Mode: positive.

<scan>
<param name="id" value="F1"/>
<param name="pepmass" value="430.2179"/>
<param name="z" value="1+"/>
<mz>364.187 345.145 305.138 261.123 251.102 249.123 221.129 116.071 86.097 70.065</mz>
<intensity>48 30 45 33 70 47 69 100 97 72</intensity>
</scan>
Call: Best ion formula, uncertain: C19H32N3O8+. This ion alone may not settle the call. It comes off at 0.8 min.
Fragment ions: 364.187 = C18H26N3O5+ (loss of CH6O3); 345.145 = C18H21N2O5+ (loss of CH11NO3); 305.138 = C17H21O5+ (loss of C2H11N3O3); 251.102 = C12H15N2O4+ (loss of C7H17NO4); 249.123 = C13H17N2O3+ (loss of C6H15NO5); 221.129 = C12H17N2O2+; 116.071 = C5H10NO2+; 86.097 = C5H12N+; 70.065 = C4H8N+

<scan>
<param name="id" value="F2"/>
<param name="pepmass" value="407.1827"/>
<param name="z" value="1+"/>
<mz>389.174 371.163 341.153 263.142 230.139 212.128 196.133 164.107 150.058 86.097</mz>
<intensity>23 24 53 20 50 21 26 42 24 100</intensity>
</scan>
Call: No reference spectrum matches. Formula candidates: C17H31N2O7S+ (100% of fragment height). Precursor loses H2O to 389.174, 2 H2O to 371.163. Fragments with one fitting formula: 164.107 C10H14NO+, 86.097 C5H12N+. It comes off at 0.8 min.

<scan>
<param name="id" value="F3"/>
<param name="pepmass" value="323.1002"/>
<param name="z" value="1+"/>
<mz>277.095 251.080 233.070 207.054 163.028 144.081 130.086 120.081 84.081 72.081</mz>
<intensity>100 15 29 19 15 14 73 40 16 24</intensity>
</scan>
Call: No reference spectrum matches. No formula scored well. Precursor loses CH2O2 to 277.095. Fragments with one fitting formula: 144.081 C10H10N+, 130.086 C6H12NO2+, 120.081 C8H10N+, 84.081 C5H10N+, 72.081 C4H10N+. It comes off at 0.8 min.

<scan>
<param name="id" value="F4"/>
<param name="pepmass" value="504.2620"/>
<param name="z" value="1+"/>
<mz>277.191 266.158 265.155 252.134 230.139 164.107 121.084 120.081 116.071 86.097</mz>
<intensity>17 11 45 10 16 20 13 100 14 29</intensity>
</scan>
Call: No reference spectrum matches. No formula scored well. Fragments with one fitting formula: 164.107 C10H14NO+, 120.081 C8H10N+, 116.071 C5H10NO2+, 86.097 C5H12N+. It comes off at 0.8 min.

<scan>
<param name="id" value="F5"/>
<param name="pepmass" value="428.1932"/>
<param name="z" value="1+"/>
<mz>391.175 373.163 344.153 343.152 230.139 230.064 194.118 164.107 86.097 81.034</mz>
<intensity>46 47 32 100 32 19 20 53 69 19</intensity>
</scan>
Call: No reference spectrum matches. No formula scored well. Fragments with one fitting formula: 164.107 C10H14NO+, 86.097 C5H12N+, 81.034 C5H5O+. It comes off at 0.8 min.

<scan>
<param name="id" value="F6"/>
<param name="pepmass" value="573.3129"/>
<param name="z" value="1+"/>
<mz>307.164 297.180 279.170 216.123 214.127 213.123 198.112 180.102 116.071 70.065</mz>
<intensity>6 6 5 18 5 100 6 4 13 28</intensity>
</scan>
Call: Best ion formula, uncertain: C26H45N4O10+. It comes off at 0.8 min.
Fragment ions: 307.164 = C16H23N2O4+; 297.180 = C15H25N2O4+; 279.170 = C15H23N2O3+; 216.123 = C10H18NO4+; 213.123 = C10H17N2O3+; 198.112 = C10H16NO3+; 116.071 = C5H10NO2+; 70.065 = C4H8N+

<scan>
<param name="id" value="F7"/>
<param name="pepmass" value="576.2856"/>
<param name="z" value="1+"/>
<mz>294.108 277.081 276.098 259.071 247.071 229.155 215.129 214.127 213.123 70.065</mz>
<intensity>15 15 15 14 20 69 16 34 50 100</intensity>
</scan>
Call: Best ion formula, uncertain: C23H46NO15+. This ion alone may not settle the call. Some main peaks are unassigned, so the spectrum may be mixed. It comes off at 0.8 min.

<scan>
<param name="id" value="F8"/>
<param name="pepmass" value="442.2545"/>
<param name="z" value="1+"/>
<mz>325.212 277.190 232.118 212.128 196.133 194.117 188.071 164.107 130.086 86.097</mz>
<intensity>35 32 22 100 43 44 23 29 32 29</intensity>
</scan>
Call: C21H36N3O7+; most likely C21H35N3O7 as [M+H]+. No structure assigned. It comes off at 0.8 min.
Fragment ions: 325.212 = C17H29N2O4+ (loss of C4H7NO3); 277.190 = C16H25N2O2+ (loss of C5H11NO5); 232.118 = C10H18NO5+; 212.128 = C11H18NO3+; 196.133 = C11H18NO2+; 194.117 = C11H16NO2+; 188.071 = C11H10NO2+; 164.107 = C10H14NO+; 130.086 = C6H12NO2+; 86.097 = C5H12N+

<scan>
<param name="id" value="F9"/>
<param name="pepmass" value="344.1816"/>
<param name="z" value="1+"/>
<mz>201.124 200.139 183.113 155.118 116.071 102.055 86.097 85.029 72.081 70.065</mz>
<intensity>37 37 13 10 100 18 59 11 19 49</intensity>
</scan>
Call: [M+H]+ of C15H25N3O6; a weak lead is Asp-Ile-Pro, CCC(C)C(NC(=O)C(N)CC(=O)O)C(=O)N1CCCC1C(=O)O or something close to it. Likely class: Carboxylic acids and derivatives. It comes off at 0.8 min.
Fragment ions: 201.124 = C9H17N2O3+ (loss of C6H9NO3); 200.139 = C9H18N3O2+ (loss of C6H8O4); 183.113 = C9H15N2O2+ (loss of C6H11NO4); 155.118 = C8H15N2O+ (loss of C7H11NO5); 116.071 = C5H10NO2+; 102.055 = C4H8NO2+; 86.097 = C5H12N+; 85.029 = C4H5O2+; 72.081 = C4H10N+; 70.065 = C4H8N+
Possible structures for C15H25N3O6 [M+H]+ (probability): 0.32 Asp-Ile-Pro, CCC(C)C(NC(=O)C(N)CC(=O)O)C(=O)N1CCCC1C(=O)O; 0.05 Asp-Leu-Pro, CC(C)CC(NC(=O)C(N)CC(=O)O)C(=O)N1CCCC1C(=O)O; 0.63 other

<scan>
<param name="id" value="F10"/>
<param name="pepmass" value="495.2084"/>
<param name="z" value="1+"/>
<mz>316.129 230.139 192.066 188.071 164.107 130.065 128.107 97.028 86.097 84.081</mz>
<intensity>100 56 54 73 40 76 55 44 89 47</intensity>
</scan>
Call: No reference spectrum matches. Formula candidates: C22H31N4O9+ (92% of fragment height). Fragments with one fitting formula: 164.107 C10H14NO+, 130.065 C9H8N+, 128.107 C7H14NO+, 97.028 C5H5O2+, 86.097 C5H12N+, 84.081 C5H10N+. It comes off at 0.8 min.

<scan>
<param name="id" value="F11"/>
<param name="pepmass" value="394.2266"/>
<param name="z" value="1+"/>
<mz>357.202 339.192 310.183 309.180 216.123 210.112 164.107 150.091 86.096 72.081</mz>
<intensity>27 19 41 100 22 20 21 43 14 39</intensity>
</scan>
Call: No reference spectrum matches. No formula scored well. Fragments with one fitting formula: 164.107 C10H14NO+, 150.091 C9H12NO+, 86.096 C5H12N+, 72.081 C4H10N+. It comes off at 0.9 min.

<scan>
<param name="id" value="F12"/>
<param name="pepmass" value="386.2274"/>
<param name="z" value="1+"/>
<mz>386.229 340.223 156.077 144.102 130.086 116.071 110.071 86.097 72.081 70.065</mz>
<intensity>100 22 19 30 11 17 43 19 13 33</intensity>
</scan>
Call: Best ion formula, uncertain: C18H32N3O6+. It comes off at 0.9 min.
Fragment ions: 386.229 = precursor; 340.223 = C17H30N3O4+ (loss of CH2O2); 156.077 = C6H10N3O2+; 144.102 = C7H14NO2+; 130.086 = C6H12NO2+; 116.071 = C5H10NO2+; 110.071 = C5H8N3+; 86.097 = C5H12N+; 72.081 = C4H10N+; 70.065 = C4H8N+

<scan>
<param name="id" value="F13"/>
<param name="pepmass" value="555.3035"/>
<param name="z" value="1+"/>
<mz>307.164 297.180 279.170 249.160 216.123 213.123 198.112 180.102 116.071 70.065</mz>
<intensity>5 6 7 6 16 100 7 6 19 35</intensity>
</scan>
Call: Best ion formula, uncertain: C26H43N4O9+. It comes off at 0.9 min.
Fragment ions: 307.164 = C16H23N2O4+; 297.180 = C15H25N2O4+; 279.170 = C15H23N2O3+; 249.160 = C14H21N2O2+; 216.123 = C10H18NO4+; 213.123 = C10H17N2O3+; 198.112 = C10H16NO3+; 180.102 = C10H14NO2+; 116.071 = C5H10NO2+; 70.065 = C4H8N+

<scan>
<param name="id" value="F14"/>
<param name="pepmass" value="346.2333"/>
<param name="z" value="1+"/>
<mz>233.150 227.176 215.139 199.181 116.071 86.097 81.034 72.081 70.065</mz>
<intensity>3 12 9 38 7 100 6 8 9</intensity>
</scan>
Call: [M+H]+ of C16H31N3O5; a weak lead is Leu-Leu-Thr, CC(C)CC(N)C(=O)NC(CC(C)C)C(=O)NC(C(=O)O)C(C)O or something close to it. Likely class: Polypeptides. It comes off at 0.9 min.
Fragment ions: 227.176 = C12H23N2O2+ (loss of C4H9NO3); 215.139 = C10H19N2O3+ (loss of C6H13NO2); 199.181 = C11H23N2O+ (loss of C5H9NO4); 116.071 = C5H10NO2+; 86.097 = C5H12N+; 81.034 = C5H5O+; 72.081 = C4H10N+; 70.065 = C4H8N+

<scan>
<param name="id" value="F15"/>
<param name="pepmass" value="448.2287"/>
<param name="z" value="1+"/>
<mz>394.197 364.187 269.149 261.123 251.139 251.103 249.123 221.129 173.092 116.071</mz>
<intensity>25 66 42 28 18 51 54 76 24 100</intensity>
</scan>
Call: C19H34N3O9+; most likely C19H33N3O9 as [M+H]+. No structure assigned. It comes off at 0.9 min.
Fragment ions: 394.197 = C19H28N3O6+ (loss of 3 H2O); 364.187 = C18H26N3O5+ (loss of CH8O4); 269.149 = C13H21N2O4+ (loss of C6H13NO5); 251.139 = C13H19N2O3+ (loss of C6H15NO6); 221.129 = C12H17N2O2+; 173.092 = C7H13N2O3+; 116.071 = C5H10NO2+
Possible structures for C19H33N3O9 [M+H]+ (probability): 0.12 CC(C)CC(NC(=O)CNCC(=O)C(O)C(O)C(O)CO)C(=O)N1CCCC1C(=O)O (in silico); 0.05 CCC(C)C(NC(=O)CNCC(=O)C(O)C(O)C(O)CO)C(=O)N1CCCC1C(=O)O (in silico); 0.83 other

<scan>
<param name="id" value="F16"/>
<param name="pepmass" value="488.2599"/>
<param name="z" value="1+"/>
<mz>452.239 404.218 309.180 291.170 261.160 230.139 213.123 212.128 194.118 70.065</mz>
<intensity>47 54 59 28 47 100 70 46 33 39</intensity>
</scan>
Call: C22H38N3O9+; most likely C22H37N3O9 as [M+H]+. No structure assigned. It comes off at 0.9 min.
Fragment ions: 452.239 = C22H34N3O7+ (loss of 2 H2O); 404.218 = C21H30N3O5+ (loss of CH8O4); 309.180 = C16H25N2O4+ (loss of C6H13NO5); 291.170 = C16H23N2O3+ (loss of C6H15NO6); 261.160 = C15H21N2O2+; 230.139 = C11H20NO4+; 213.123 = C10H17N2O3+; 212.128 = C11H18NO3+; 194.118 = C11H16NO2+; 70.065 = C4H8N+
Possible structures for C22H37N3O9 [M+H]+ (probability): 0.09 CC(C)CC(NCC(=O)C(O)C(O)C(O)CO)C(=O)N1CCCC1C(=O)N1CCCC1C(=O)O (in silico); 0.05 CCC(C)C(NCC(=O)C(O)C(O)C(O)CO)C(=O)N1CCCC1C(=O)N1CCCC1C(=O)O (in silico); 0.86 other

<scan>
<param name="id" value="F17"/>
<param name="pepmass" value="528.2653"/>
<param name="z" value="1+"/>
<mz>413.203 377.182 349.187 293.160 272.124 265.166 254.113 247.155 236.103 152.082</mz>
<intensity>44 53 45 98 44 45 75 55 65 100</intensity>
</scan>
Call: C23H38N5O9+; most likely C23H37N5O9 as [M+H]+. No structure assigned. Likely class: Carboxylic acids and derivatives. A better scan would help confirm this. It comes off at 0.9 min.
Fragment ions: 413.203 = C18H29N4O7+ (loss of C5H9NO2); 272.124 = C11H18N3O5+; 254.113 = C11H16N3O4+; 236.103 = C11H14N3O3+; 152.082 = C7H10N3O+
Possible structures for C23H37N5O9 [M+H]+ (probability): 0.12 CC(C)CC(NC(=O)C(Cc1cnc[nH]1)NCC(=O)C(O)C(O)C(O)CO)C(=O)N1CCCC1C(=O)O (in silico); 0.04 CCC(C)C(NC(=O)C(Cc1cnc[nH]1)NCC(=O)C(O)C(O)C(O)CO)C(=O)N1CCCC1C(=O)O (in silico); 0.84 other

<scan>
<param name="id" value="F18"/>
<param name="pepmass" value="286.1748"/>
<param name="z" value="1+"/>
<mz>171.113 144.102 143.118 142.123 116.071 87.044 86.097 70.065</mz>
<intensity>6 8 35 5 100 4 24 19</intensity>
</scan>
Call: [M+H]+ of C13H23N3O4; a weak lead is Ala-Val-Pro, CC(N)C(=O)NC(C(=O)N1CCCC1C(=O)O)C(C)C or something close to it. Likely class: Carboxylic acids and derivatives. It comes off at 0.9 min.
Fragment ions: 171.113 = C8H15N2O2+ (loss of C5H9NO2); 144.102 = C7H14NO2+ (loss of C6H10N2O2); 143.118 = C7H15N2O+ (loss of C6H9NO3); 142.123 = C8H16NO+ (loss of C5H8N2O3); 116.071 = C5H10NO2+ (loss of C8H14N2O2); 86.097 = C5H12N+; 70.065 = C4H8N+
Possible structures for C13H23N3O4 [M+H]+ (probability): 0.32 Ala-Val-Pro, CC(N)C(=O)NC(C(=O)N1CCCC1C(=O)O)C(C)C; 0.04 Val-Ala-Pro, CC(NC(=O)C(N)C(C)C)C(=O)N1CCCC1C(=O)O; 0.04 CC(C)CC(N)C(=O)NCC(=O)N1CCCC1C(=O)O; 0.60 other

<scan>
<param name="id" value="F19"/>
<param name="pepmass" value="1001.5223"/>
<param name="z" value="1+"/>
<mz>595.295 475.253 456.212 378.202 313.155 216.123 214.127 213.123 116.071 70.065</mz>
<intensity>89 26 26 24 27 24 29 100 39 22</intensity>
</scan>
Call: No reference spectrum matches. No formula scored well. Fragments with one fitting formula: 116.071 C5H10NO2+, 70.065 C4H8N+. It comes off at 0.9 min.

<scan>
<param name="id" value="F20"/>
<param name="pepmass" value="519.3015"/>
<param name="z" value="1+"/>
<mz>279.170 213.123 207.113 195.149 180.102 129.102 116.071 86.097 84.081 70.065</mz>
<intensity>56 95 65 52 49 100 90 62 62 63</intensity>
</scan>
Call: C23H43N4O9+; most likely C23H42N4O9 as [M+H]+. No structure assigned. It comes off at 1.0 min.
Fragment ions: 279.170 = C15H23N2O3+; 213.123 = C10H17N2O3+; 207.113 = C11H15N2O2+; 195.149 = C11H19N2O+; 180.102 = C10H14NO2+; 129.102 = C6H13N2O+; 116.071 = C5H10NO2+; 86.097 = C5H12N+; 84.081 = C5H10N+; 70.065 = C4H8N+

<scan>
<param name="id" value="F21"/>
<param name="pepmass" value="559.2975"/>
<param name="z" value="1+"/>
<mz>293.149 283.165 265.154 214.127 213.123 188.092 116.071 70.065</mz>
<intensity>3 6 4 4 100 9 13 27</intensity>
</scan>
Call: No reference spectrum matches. Formula candidates: C25H43N4O10+ (95% of fragment height). Fragments with one fitting formula: 116.071 C5H10NO2+, 70.065 C4H8N+. It comes off at 1.0 min.

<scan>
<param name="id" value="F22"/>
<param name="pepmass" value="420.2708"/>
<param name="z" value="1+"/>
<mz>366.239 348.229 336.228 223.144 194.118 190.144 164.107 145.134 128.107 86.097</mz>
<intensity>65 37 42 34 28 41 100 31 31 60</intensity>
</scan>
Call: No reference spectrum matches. No formula scored well. Precursor loses 3 H2O to 366.239. Fragments with one fitting formula: 164.107 C10H14NO+, 145.134 C7H17N2O+, 128.107 C7H14NO+, 86.097 C5H12N+. It comes off at 1.0 min.

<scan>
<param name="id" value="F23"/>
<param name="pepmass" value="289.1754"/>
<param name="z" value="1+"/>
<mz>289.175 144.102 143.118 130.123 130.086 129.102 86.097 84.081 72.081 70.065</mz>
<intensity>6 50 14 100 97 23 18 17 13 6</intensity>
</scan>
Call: C13H25N2O5+; most likely C13H24N2O5 as [M+H]+. No structure assigned. A better scan would help confirm this. It comes off at 1.0 min.
Fragment ions: 289.175 = precursor; 144.102 = C7H14NO2+ (loss of C6H11NO3); 143.118 = C7H15N2O+ (loss of C6H10O4); 130.123 = C7H16NO+ (loss of C6H9NO4); 130.086 = C6H12NO2+ (loss of C7H13NO3); 129.102 = C6H13N2O+ (loss of C7H12O4); 86.097 = C5H12N+; 84.081 = C5H10N+; 72.081 = C4H10N+; 70.065 = C4H8N+

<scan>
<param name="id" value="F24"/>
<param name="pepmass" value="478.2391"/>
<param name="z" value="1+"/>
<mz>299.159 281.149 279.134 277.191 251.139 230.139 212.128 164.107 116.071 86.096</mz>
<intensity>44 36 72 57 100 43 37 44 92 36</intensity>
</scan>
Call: C20H36N3O10+; most likely C20H35N3O10 as [M+H]+. No structure assigned. It comes off at 1.1 min.
Fragment ions: 299.159 = C14H23N2O5+ (loss of C6H13NO5); 281.149 = C14H21N2O4+ (loss of C6H15NO6); 277.191 = C16H25N2O2+; 251.139 = C13H19N2O3+; 230.139 = C11H20NO4+; 212.128 = C11H18NO3+; 164.107 = C10H14NO+; 116.071 = C5H10NO2+; 86.096 = C5H12N+
Possible structures for C20H35N3O10 [M+H]+ (probability): 0.07 CC(C)CC(NC(=O)C(CO)NCC(=O)C(O)C(O)C(O)CO)C(=O)N1CCCC1C(=O)O (in silico); 0.03 CCC(C)C(NC(=O)C(CO)NCC(=O)C(O)C(O)C(O)CO)C(=O)N1CCCC1C(=O)O (in silico); 0.90 other

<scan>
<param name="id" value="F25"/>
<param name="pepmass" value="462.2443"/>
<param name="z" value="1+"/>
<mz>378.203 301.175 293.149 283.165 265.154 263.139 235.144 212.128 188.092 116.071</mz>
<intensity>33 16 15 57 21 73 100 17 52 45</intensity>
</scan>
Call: C20H36N3O9+; most likely C20H35N3O9 as [M+H]+. No structure assigned. It comes off at 1.1 min.
Fragment ions: 378.203 = C19H28N3O5+ (loss of CH8O4); 301.175 = C14H25N2O5+ (loss of C6H11NO4); 283.165 = C14H23N2O4+ (loss of C6H13NO5); 265.154 = C14H21N2O3+ (loss of C6H15NO6); 235.144 = C13H19N2O2+; 212.128 = C11H18NO3+; 188.092 = C8H14NO4+; 116.071 = C5H10NO2+
Possible structures for C20H35N3O9 [M+H]+ (probability): 0.07 CC(C)CC(NC(=O)C(C)NCC(=O)C(O)C(O)C(O)CO)C(=O)N1CCCC1C(=O)O (in silico); 0.05 CCC(C)C(NC(=O)C(C)NCC(=O)C(O)C(O)C(O)CO)C(=O)N1CCCC1C(=O)O (in silico); 0.88 other

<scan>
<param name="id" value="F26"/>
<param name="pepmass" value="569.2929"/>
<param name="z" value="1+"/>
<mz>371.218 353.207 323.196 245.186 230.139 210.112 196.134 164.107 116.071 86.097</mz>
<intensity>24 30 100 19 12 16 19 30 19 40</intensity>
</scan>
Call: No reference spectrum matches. No formula scored well. Precursor loses C12H20O10 to 245.186. Fragments with one fitting formula: 164.107 C10H14NO+, 116.071 C5H10NO2+, 86.097 C5H12N+. It comes off at 1.1 min.

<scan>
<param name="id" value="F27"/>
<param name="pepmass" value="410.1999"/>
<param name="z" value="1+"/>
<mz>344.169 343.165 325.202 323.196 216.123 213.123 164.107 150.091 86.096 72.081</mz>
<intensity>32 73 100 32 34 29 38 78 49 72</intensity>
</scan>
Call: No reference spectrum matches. No formula scored well. Fragments with one fitting formula: 164.107 C10H14NO+, 150.091 C9H12NO+, 86.096 C5H12N+, 72.081 C4H10N+. It comes off at 1.1 min.

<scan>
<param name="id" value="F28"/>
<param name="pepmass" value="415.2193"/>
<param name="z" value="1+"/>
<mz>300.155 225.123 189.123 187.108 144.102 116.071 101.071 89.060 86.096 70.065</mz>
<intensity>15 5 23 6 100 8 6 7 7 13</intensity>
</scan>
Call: C18H31N4O7+; most likely C18H30N4O7 as [M+H]+. No structure assigned. A better scan would help confirm this. It comes off at 1.1 min.
Fragment ions: 300.155 = C13H22N3O5+ (loss of C5H9NO2); 225.123 = C11H17N2O3+ (loss of C7H14N2O4); 189.123 = C8H17N2O3+; 187.108 = C8H15N2O3+; 144.102 = C7H14NO2+; 116.071 = C5H10NO2+; 101.071 = C4H9N2O+; 89.060 = C4H9O2+; 86.096 = C5H12N+; 70.065 = C4H8N+

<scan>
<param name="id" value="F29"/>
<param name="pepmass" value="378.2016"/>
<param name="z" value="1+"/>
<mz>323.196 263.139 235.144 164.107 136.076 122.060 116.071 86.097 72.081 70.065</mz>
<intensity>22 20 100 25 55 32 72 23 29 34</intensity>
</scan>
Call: [M+H]+ of C19H27N3O5; a weak lead is Tyr-Val-Pro, CC(C)C(NC(=O)C(N)Cc1ccc(O)cc1)C(=O)N1CCCC1C(=O)O or something close to it. Likely class: Carboxylic acids and derivatives. A better scan would help confirm this. It comes off at 1.1 min.
Fragment ions: 323.196 = C17H27N2O4+ (loss of C2HNO); 263.139 = C14H19N2O3+ (loss of C5H9NO2); 235.144 = C13H19N2O2+ (loss of C6H9NO3); 164.107 = C10H14NO+; 136.076 = C8H10NO+; 122.060 = C7H8NO+; 116.071 = C5H10NO2+; 86.097 = C5H12N+; 72.081 = C4H10N+; 70.065 = C4H8N+
Possible structures for C19H27N3O5 [M+H]+ (probability): 0.25 Val-Tyr-Pro, CC(C)C(N)C(=O)NC(Cc1ccc(O)cc1)C(=O)N1CCCC1C(=O)O; 0.18 Tyr-Val-Pro, CC(C)C(NC(=O)C(N)Cc1ccc(O)cc1)C(=O)N1CCCC1C(=O)O; 0.57 other

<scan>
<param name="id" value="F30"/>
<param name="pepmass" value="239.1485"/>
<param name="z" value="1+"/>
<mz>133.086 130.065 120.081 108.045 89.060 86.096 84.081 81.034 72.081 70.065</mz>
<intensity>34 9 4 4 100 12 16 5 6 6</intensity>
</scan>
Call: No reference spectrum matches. No formula scored well. Fragments with one fitting formula: 89.060 C4H9O2+, 86.096 C5H12N+, 84.081 C5H10N+, 72.081 C4H10N+, 70.065 C4H8N+. It comes off at 1.1 min.

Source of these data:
Sample origin: Homo sapiens
Mass spectrometer: Q Exactive
Study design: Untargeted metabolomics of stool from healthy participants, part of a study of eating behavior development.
Extract: ethanol-water (9:1)
Material: stool
Clinical group: healthy
Method: C18 RP-UHPLC, Q Exactive, positive mode
Dataset: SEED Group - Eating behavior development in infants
Keywords: Metabolomics
